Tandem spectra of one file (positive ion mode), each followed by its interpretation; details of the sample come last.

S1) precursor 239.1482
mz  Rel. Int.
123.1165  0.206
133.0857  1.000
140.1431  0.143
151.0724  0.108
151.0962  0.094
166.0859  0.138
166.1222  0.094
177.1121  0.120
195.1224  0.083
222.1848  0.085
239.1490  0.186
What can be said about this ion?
Likely pentaethylene glycol, OCCOCCOCCOCCOCCO (C10H22O6, [M+H]+). Confidence 0.75. Eluted at 4.4 min.
Fragment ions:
- 123.1165 C9H15+ loss of CH8O6
- 133.0857 C6H13O3+ loss of C4H10O3
- 151.0962 C6H15O4+ loss of C4H8O2
- 177.1121 C8H17O4+ loss of C2H6O2
- 195.1224 C8H19O5+ loss of C2H4O
- 239.1490 precursor
Candidates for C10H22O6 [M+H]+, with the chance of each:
- pentaethylene glycol, OCCOCCOCCOCCOCCO 0.75
- other 0.25

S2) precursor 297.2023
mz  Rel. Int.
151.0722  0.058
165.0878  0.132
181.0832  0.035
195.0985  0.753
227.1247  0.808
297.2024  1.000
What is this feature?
Tentative formulas, best first: C15H30NaO4+, score 0.09. Eluted at 4.0 min.

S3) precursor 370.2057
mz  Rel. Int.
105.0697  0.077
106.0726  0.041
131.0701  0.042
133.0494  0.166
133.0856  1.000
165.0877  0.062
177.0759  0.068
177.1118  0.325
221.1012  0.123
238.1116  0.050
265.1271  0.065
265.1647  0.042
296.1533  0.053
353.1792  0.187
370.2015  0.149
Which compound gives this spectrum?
Losses from the precursor: NH3 to 353.1792. Tentative formulas, best first: C15H32NO9+, score 0.89. Top candidate: [M+NH4]+ of C15H28O9. If C15H32NO9+: main product ions: 353.1792 C15H29O9+, 265.1647 C12H25O6+, 265.1271 C11H21O7+, 221.1012 C9H17O6+, 177.1118 C8H17O4+, 177.0759 C7H13O5+, 133.0856 C6H13O3+, 133.0494 C5H9O4+, 131.0701 C6H11O3+, 105.0697 C8H9+. Eluted at 5.0 min.

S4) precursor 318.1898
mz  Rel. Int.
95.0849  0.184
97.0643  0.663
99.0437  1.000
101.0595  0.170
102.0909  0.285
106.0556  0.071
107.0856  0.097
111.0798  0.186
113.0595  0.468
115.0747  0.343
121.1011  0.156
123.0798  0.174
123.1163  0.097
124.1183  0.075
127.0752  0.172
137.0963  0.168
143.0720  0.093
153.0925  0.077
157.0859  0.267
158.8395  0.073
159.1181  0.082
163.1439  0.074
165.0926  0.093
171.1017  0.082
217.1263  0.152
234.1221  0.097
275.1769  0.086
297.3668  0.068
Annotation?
Tentative formulas, best first: C15H28NO6+, score 0.79. Top candidate: [M+H]+ of C15H27NO6. If C15H28NO6+: peaks explained: 171.1017 C9H15O3+, 157.0859 C8H13O3+, 137.0963 C9H13O+, 127.0752 C7H11O2+, 123.1163 C9H15+, 123.0798 C8H11O+, 121.1011 C9H13+, 115.0747 C6H11O2+, 113.0595 C6H9O2+, 111.0798 C7H11O+, 107.0856 C8H11+, 102.0909 C5H12NO+, 101.0595 C5H9O2+, 99.0437 C5H7O2+, 97.0643 C6H9O+, 95.0849 C7H11+. Eluted at 5.4 min.

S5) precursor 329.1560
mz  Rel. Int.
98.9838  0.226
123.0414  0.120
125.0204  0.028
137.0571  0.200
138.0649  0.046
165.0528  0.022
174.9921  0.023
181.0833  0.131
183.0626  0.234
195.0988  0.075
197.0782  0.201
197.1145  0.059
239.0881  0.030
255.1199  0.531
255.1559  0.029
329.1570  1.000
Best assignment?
Losses from the precursor: C5H8O4 to 197.1145. Tentative formulas, best first: C14H26NaO7+, score 0.19. Eluted at 4.9 min.

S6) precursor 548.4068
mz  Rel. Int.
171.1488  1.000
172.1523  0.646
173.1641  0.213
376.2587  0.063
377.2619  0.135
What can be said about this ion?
By mass alone: 173.1641 C9H21N2O+, 171.1488 C9H19N2O+. Eluted at 4.0 min.

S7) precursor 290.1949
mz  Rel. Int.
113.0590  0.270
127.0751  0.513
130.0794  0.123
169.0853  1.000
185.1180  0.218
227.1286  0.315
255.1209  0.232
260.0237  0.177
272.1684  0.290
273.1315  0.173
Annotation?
By mass alone: 127.0751 C7H11O2+, 113.0590 C6H9O2+. Eluted at 5.2 min.

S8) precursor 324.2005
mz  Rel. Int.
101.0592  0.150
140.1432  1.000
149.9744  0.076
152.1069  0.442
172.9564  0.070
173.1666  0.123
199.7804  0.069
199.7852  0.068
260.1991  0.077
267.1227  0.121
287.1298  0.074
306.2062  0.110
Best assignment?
By mass alone: 152.1069 C9H14NO+, 140.1432 C9H18N+, 101.0592 C5H9O2+. Tentative formulas, best first: C14H30NO7+, score 0.43. Eluted at 4.6 min.

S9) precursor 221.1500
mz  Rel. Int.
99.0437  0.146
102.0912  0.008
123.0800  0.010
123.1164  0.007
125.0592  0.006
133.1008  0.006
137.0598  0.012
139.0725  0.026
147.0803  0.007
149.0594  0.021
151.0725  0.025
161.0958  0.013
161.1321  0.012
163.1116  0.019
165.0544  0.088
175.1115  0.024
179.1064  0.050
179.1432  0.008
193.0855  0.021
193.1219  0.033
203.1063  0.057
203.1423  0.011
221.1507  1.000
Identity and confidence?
Ion formula probably C12H22NaO2+. The call may need more than this one scan. Eluted at 5.1 min.

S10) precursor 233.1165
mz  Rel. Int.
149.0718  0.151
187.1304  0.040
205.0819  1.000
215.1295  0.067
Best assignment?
The ion is C14H17O3+. This scan alone may not settle the call. Some main peaks are unassigned, so the spectrum may be mixed. Eluted at 4.8 min.

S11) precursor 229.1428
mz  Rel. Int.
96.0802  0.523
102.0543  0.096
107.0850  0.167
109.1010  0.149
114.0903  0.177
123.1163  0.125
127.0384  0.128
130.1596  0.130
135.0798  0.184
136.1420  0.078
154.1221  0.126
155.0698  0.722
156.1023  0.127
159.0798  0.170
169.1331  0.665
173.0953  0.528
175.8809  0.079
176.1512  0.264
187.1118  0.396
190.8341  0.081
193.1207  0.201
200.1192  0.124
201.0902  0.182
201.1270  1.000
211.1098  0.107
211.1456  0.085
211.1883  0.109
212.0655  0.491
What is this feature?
Ion formula probably C12H21O4+. This ion alone may not settle the call. Eluted at 5.3 min.

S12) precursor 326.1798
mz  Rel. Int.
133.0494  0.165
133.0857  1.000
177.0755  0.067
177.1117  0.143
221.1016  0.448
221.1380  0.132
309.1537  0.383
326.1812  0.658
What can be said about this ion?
[M+NH4]+ of C13H24O8; a weak lead is 1,3,6,9,12,15,18-heptaoxacycloicosan-2-one, O=C1OCCOCCOCCOCCOCCOCCO1 or something close to it. Confidence 0.51. Eluted at 4.5 min.
Fragment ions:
- 133.0494 C5H9O4+ loss of C8H19NO4
- 133.0857 C6H13O3+ loss of C7H15NO5
- 177.0755 C7H13O5+ loss of C6H15NO3
- 177.1117 C8H17O4+ loss of C5H11NO4
- 221.1016 C9H17O6+ loss of C4H11NO2
- 221.1380 C10H21O5+ loss of C3H7NO3
- 309.1537 C13H25O8+ loss of NH3
- 326.1812 precursor
Candidates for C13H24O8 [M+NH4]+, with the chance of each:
- 1,3,6,9,12,15,18-heptaoxacycloicosan-2-one, O=C1OCCOCCOCCOCCOCCOCCO1 0.41
- 1,4,7,10,13,16-hexaoxacyclooctadecane-2-carboxylic acid, O=C(O)C1COCCOCCOCCOCCOCCO1 0.05
- other 0.54

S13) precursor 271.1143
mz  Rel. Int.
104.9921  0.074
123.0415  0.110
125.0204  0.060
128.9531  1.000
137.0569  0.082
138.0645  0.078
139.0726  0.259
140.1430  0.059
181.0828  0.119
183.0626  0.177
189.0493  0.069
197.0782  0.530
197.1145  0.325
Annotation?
Ion formula probably C11H20NaO6+. The call may need more than this one scan. Confidence 0.68. Eluted at 4.0 min.
Fragment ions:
- 123.0415 C5H8NaO2+ loss of C6H12O4
- 125.0204 C4H6NaO3+ loss of C7H14O3
- 137.0569 C6H10NaO2+ loss of C5H10O4
- 139.0726 C6H12NaO2+ loss of C5H8O4
- 181.0828 C8H14NaO3+ loss of C3H6O3
- 183.0626 C7H12NaO4+ loss of C4H8O2
- 197.0782 C8H14NaO4+ loss of C3H6O2
- 197.1145 C9H18NaO3+ loss of C2H2O3

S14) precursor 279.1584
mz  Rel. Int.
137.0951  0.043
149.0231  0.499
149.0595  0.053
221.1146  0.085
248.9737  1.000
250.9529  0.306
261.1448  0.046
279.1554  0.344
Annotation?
Ion formula probably C16H23O4+. Eluted at 4.2 min.

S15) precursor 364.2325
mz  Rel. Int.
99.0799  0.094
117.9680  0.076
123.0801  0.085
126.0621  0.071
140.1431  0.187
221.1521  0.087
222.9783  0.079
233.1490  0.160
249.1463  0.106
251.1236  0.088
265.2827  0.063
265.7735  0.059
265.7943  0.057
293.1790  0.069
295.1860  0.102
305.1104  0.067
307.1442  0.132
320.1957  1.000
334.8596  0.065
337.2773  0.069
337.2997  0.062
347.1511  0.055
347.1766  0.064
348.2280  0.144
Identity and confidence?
By mass alone: 140.1431 C9H18N+, 123.0801 C8H11O+, 99.0799 C6H11O+. Eluted at 4.9 min.

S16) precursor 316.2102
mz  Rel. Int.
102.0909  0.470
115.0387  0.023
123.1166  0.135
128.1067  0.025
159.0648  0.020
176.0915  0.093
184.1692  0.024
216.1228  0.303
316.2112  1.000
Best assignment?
[M+H]+ of C16H29NO5; a weak lead is COC(=O)CCC(=O)OCCN1C(C)(C)CC(O)CC1(C)C or something close to it. Likely class: Fatty Acyls. Confidence 0.52. Eluted at 5.4 min.
Fragment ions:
- 102.0909 C5H12NO+
- 115.0387 C5H7O3+
- 123.1166 C9H15+ loss of C7H15NO5
- 128.1067 C7H14NO+ loss of C9H16O4
- 159.0648 C7H11O4+ loss of C9H19NO
- 176.0915 C7H14NO4+ loss of C9H16O
- 184.1692 C11H22NO+ loss of C5H8O4
- 216.1228 C10H18NO4+ loss of C6H12O
- 316.2112 precursor
Candidates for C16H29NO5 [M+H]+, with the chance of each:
- COC(=O)CCC(=O)OCCN1C(C)(C)CC(O)CC1(C)C 0.44
- C=C(CC(=O)OC)OOCCN1C(C)(C)CC(O)CC1(C)C 0.07
- COC(=O)CCC(=O)OCCN1C(C)(C)CCC(O)C1(C)C 0.05
- other 0.44

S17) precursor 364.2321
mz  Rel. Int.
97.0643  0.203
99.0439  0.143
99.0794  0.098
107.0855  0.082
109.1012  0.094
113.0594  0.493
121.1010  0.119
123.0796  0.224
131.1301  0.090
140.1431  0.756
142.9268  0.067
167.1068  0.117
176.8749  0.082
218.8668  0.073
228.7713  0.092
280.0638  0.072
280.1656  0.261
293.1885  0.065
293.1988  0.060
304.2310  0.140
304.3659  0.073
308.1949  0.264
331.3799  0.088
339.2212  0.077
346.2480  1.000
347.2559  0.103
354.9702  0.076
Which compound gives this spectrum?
By mass alone: 167.1068 C10H15O2+, 140.1431 C9H18N+, 121.1010 C9H13+, 113.0594 C6H9O2+, 109.1012 C8H13+, 107.0855 C8H11+, 99.0439 C5H7O2+, 97.0643 C6H9O+. Eluted at 5.5 min.

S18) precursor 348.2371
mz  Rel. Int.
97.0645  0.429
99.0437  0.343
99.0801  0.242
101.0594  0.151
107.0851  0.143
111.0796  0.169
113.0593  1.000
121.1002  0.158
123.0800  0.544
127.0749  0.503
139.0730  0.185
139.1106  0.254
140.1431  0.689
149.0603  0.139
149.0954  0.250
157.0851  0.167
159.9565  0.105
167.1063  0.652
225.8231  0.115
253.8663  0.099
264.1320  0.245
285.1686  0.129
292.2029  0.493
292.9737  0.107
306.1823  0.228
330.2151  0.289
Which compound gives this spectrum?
By mass alone: 157.0851 C8H13O3+, 140.1431 C9H18N+, 127.0749 C7H11O2+, 123.0800 C8H11O+, 121.1002 C9H13+, 113.0593 C6H9O2+, 107.0851 C8H11+, 101.0594 C5H9O2+, 99.0801 C6H11O+, 99.0437 C5H7O2+, 97.0645 C6H9O+. Tentative formulas, best first: C17H34NO6+, score 0.37. Eluted at 5.4 min.

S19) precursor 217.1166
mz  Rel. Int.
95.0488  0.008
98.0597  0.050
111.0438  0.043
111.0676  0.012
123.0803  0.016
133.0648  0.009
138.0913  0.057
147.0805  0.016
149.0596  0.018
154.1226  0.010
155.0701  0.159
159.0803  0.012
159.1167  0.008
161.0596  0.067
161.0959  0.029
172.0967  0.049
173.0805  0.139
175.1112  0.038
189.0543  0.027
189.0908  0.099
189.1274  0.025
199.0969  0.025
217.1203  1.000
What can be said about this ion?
Losses from the precursor: CH3NO to 172.0967. By mass alone: 173.0805 C8H13O4+, 172.0967 C8H14NO3+, 155.0701 C8H11O3+, 154.1226 C9H16NO+, 138.0913 C8H12NO+, 111.0438 C6H7O2+, 98.0597 C5H8NO+. Eluted at 4.6 min.

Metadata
Sample origin: Homo sapiens
Instrument: LTQ Orbitrap Velos
Preparation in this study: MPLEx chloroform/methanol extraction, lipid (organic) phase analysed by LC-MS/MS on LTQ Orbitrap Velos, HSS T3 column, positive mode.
Time: 0 h
Treatment: icMERS-CoV infection
Material: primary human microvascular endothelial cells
Extract: MPLEx chloroform phase (lipids)
Method: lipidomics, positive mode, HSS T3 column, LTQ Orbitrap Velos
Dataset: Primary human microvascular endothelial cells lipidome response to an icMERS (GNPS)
